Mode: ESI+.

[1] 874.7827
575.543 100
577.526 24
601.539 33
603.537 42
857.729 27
Tentative composition C55H104NO6+. Elutes at 27.6 min.

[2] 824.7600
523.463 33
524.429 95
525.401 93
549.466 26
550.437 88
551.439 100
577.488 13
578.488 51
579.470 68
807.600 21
Tentative composition C51H100NO6+. What was isolated is the M+2 isotope of that ion. Elutes at 27.6 min.

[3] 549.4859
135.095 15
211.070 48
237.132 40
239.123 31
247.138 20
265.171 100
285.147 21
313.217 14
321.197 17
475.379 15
Composition C35H65O4+; not identified further. A better scan would help confirm this. Much of the strong signal is not assigned to this ion. Elutes at 27.6 min.

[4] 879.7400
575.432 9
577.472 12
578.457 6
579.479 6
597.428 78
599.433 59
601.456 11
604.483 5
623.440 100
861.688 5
Composition C55H100NaO6+; not identified further. A better scan would help confirm this. Much of the strong signal is not assigned to this ion. Elutes at 27.6 min.

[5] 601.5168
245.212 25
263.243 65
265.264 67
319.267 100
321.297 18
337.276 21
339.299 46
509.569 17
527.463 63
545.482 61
Tentative composition C39H69O4+. A better scan would help confirm this. Much of the strong signal is not assigned to this ion. Elutes at 27.7 min.

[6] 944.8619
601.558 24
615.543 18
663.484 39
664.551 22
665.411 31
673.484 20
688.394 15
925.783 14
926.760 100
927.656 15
Tentative composition C60H114NO6+. Much of the strong signal is not assigned to this ion. Elutes at 27.7 min.

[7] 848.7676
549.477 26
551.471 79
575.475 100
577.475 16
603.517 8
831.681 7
Tentative composition C53H102NO6+. Elutes at 27.7 min.

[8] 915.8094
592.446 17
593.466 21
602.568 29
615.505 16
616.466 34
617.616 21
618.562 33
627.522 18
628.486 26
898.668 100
Tentative composition C57H107N2O6+. This ion alone may not settle the call. Elutes at 27.8 min.

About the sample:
Sample origin: Homo sapiens
MS platform: LTQ Velos ETD
Study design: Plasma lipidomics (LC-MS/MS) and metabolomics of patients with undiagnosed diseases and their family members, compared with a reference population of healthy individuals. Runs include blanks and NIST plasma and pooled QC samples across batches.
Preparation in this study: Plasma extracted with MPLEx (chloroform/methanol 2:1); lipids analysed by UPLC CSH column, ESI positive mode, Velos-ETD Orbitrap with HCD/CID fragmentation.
Material: blood plasma
Clinical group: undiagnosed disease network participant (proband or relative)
Method: LC-MS/MS lipidomics, positive mode
Dataset: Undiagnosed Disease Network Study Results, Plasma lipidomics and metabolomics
